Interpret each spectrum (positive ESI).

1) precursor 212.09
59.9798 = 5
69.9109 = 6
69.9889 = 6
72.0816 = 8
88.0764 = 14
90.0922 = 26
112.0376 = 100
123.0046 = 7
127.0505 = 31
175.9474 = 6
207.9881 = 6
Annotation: Small ions: 90.0922 C4H12NO+, 88.0764 C4H10NO+, 72.0816 C4H10N+. Observed at 14.0 min.

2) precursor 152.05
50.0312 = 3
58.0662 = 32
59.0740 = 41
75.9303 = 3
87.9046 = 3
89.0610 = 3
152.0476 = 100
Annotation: Small ions: 89.0610 C4H9O2+, 58.0662 C3H8N+. Observed at 13.5 min.

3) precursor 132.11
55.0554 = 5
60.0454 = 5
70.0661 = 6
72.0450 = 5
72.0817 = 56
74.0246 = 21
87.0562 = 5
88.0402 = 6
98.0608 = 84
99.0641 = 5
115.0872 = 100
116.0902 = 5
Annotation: Not annotated. Observed at 13.5 min.

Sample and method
Source: Caulobacter_sp
Acquired on: Q Exactive
Preparation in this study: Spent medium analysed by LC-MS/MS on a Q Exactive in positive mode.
Sample: method: Q Exactive, positive mode, LC-MS/MS; material: spent medium; treatment: bacterial isolate incubation in plant exudates; strain: URHA0033
Title: Avena isolates exudates uptake
Tags: Avena, isolates, exudates, uptake
